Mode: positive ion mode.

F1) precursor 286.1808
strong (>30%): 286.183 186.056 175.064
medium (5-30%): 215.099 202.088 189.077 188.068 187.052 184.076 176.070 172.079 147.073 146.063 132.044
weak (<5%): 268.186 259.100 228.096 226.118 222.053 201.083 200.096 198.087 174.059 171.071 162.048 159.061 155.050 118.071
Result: Ion C18H24NO2+, likely [M+H]+ of C18H23NO2; structure open. Class: Quinolines and derivatives. Retention 6.0 min.
Possible structures for C18H23NO2 [M+H]+ (probability): 0.30 1-hydroxy-2-(non-1-en-1-yl)quinolin-4-one, CCCCCCCC=Cc1cc(=O)c2ccccc2n1O; 0.12 CCCCCCCC=Cc1[nH]c2ccccc2c(=O)c1O (in silico); 0.58 none of these
Assigned peaks: m/z 132.044 C8H6NO+; m/z 155.050 C11H7O+; m/z 184.076 C12H10NO+; m/z 186.056 C11H8NO2+; m/z 188.068 C11H10NO2+ (C7H14 lost); m/z 202.088 C12H12NO2+ (C6H12 lost); m/z 286.183 precursor

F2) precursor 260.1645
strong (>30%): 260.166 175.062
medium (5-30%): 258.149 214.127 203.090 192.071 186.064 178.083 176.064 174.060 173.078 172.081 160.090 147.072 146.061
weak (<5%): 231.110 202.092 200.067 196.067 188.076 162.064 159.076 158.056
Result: [M+H]+ of C16H21NO2; a weak lead is 2-heptyl-3-hydroxy-4(1H)-Quinolone, CCCCCCCc1nc2ccccc2c(O)c1O or something close to it. Retention 6.1 min.

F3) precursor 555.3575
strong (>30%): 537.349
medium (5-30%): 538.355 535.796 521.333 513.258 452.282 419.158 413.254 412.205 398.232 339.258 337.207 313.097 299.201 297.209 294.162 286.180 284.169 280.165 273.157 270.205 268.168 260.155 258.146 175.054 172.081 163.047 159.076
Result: Tentative composition C28H52NaO9+. A better scan would help confirm this. Retention 6.1 min.

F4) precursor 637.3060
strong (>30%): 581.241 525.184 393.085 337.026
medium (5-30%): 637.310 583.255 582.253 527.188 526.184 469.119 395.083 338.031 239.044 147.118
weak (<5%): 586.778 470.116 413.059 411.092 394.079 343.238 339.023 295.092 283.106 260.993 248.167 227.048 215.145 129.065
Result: Tentative composition C33H51O8P2+. Retention 6.3 min.
Possible structures for C33H50O8P2 [M+H]+ (probability): 0.47 CC(C)(C)c1ccc(OP2(=O)OCC3(CO2)COP(=O)(Oc2ccc(C(C)(C)C)cc2C(C)(C)C)OC3)c(C(C)(C)C)c1; 0.53 none of these
Assigned peaks: m/z 147.118 C11H15+; m/z 393.085 C15H23O8P2+; m/z 395.083 C18H21O6P2+; m/z 413.059 C17H19O8P2+; m/z 469.119 C21H27O8P2+; m/z 525.184 C25H35O8P2+; m/z 581.241 C29H43O8P2+ (C4H8 lost); m/z 637.310 precursor

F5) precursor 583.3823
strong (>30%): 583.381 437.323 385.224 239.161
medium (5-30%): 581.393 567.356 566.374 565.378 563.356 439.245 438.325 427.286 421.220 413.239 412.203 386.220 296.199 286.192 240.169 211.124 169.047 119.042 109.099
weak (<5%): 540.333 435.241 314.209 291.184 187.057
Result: Ion C30H56NaO9+, likely [M+Na]+ of C30H56O9; structure open. Class: Fatty Acyls. A better scan would help confirm this. Retention 6.4 min.
Possible structures for C30H56O9 [M+Na]+ (probability): 0.40 CCCCCCCCCC(CC(=O)O)OC(=O)CC(CCCCCCCCC)OC1OC(C)C(O)C(O)C1O; 0.60 none of these
Assigned peaks: m/z 187.057 C6H12NaO5+; m/z 239.161 C12H24NaO3+; m/z 385.224 C20H33O7+; m/z 437.323 C24H46NaO5+; m/z 567.356 C29H52NaO9+ (CH4 lost); m/z 583.381 precursor

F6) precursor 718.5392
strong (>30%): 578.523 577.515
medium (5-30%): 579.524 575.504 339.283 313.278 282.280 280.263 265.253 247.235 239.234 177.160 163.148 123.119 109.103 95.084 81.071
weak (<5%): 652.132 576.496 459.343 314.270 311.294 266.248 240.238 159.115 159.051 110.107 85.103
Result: Ion C39H77NO8P+, likely [M+H]+ of C39H76NO8P; structure open. Class: Glycerophospholipids. Retention 6.4 min.
Assigned peaks: m/z 81.071 C6H9+; m/z 85.103 C6H13+; m/z 95.084 C7H11+; m/z 109.103 C8H13+; m/z 163.148 C12H19+; m/z 265.253 C18H33O+; m/z 266.248 C17H32NO+; m/z 280.263 C18H34NO+; m/z 282.280 C18H36NO+; m/z 575.504 C37H67O4+; m/z 577.515 C37H69O4+; m/z 578.523 C33H73NO4P+

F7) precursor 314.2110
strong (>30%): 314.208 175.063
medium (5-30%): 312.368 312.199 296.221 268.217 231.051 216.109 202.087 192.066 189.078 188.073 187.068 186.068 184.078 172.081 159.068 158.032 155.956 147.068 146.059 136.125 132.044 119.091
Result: Ion C20H28NO2+, likely [M+H]+ of C20H27NO2; structure open. Retention 6.4 min.

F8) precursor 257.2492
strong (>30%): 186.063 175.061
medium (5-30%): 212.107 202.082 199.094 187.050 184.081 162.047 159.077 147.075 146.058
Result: Tentative composition C16H33O2+. A better scan would help confirm this. Much of the strong signal is not assigned to this ion. Retention 6.5 min.

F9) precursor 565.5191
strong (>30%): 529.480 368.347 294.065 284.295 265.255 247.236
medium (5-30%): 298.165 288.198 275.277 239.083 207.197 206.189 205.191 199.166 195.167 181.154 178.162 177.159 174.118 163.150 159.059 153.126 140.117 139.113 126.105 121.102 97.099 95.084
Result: Tentative composition C36H69O4+. Much of the strong signal is not assigned to this ion. Retention 6.5 min.

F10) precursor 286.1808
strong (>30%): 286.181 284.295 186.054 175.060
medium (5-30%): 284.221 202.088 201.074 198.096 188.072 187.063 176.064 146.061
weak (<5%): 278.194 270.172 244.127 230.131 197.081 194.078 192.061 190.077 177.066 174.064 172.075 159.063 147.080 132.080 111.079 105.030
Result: Ion C18H24NO2+, likely [M+H]+ of C18H23NO2; structure open. Class: Quinolines and derivatives. Retention 6.6 min.
Possible structures for C18H23NO2 [M+H]+ (probability): 0.38 1-hydroxy-2-(non-1-en-1-yl)quinolin-4-one, CCCCCCCC=Cc1cc(=O)c2ccccc2n1O; 0.07 1-hydroxy-2-[(E)-non-2-enyl]quinolin-4-one, CCCCCCC=CCc1cc(=O)c2ccccc2n1O; 0.03 3-(3-cyclohexylpropyl)-4-hydroxy-1H-quinolin-2-one, O=c1[nH]c2ccccc2c(O)c1CCCC1CCCCC1; 0.52 none of these
Assigned peaks: m/z 111.079 C7H11O+; m/z 132.080 C9H10N+; m/z 146.061 C9H8NO+; m/z 147.080 C10H11O+; m/z 172.075 C11H10NO+; m/z 186.054 C11H8NO2+; m/z 188.072 C11H10NO2+ (C7H14 lost); m/z 202.088 C12H12NO2+ (C6H12 lost); m/z 286.181 precursor

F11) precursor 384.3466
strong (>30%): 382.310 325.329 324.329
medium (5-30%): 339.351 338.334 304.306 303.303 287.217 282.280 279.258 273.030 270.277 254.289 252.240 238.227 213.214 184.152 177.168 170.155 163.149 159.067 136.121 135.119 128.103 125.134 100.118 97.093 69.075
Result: Tentative composition C23H46NO3+. Retention 6.6 min.
Possible structures for C23H45NO3 [M+H]+ (probability): 0.14 [1-(octadecylamino)-1-oxopropan-2-yl] acetate, CCCCCCCCCCCCCCCCCCNC(=O)C(C)OC(C)=O; 0.86 none of these
Assigned peaks: m/z 125.134 C9H17+; m/z 163.149 C12H19+; m/z 170.155 C10H20NO+; m/z 270.277 C17H36NO+; m/z 282.280 C18H36NO+; m/z 303.303 C22H39+ (CH7NO3 lost); m/z 324.329 C21H42NO+ (C2H4O2 lost)

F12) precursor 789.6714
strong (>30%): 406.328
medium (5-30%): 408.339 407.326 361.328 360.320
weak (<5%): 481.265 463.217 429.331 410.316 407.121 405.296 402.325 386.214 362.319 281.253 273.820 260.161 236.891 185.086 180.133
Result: Tentative composition C46H90N2NaO6+. Retention 6.6 min.
Assigned peaks: m/z 360.320 C22H43NNaO+; m/z 361.328 C21H45O4+

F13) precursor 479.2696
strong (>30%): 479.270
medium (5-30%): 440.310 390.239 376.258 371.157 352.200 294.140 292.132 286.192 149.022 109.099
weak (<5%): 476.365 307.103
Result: Tentative composition C28H41NaO3P+. This ion alone may not settle the call. Retention 6.7 min.

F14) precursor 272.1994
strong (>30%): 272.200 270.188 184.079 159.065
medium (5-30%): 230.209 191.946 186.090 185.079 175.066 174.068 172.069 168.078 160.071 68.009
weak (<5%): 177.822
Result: Ion C18H26NO+, likely [M+H]+ of C18H25NO; structure open. Much of the strong signal is not assigned to this ion. Retention 6.8 min.

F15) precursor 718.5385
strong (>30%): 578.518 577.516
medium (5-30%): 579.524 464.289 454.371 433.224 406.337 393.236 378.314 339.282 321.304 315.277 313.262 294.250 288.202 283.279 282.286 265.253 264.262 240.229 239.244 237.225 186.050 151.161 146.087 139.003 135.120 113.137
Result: Ion C39H77NO8P+, likely [M+H]+ of C39H76NO8P; structure open. Class: Glycerophospholipids. Retention 6.8 min.
Assigned peaks: m/z 265.253 C18H33O+; m/z 577.516 C37H69O4+

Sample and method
Source: Pseudomonas aeruginosa
Mass spectrometer: microTOF LC
Extract: ethyl acetate/methanol
Strain: PA14
Genotype: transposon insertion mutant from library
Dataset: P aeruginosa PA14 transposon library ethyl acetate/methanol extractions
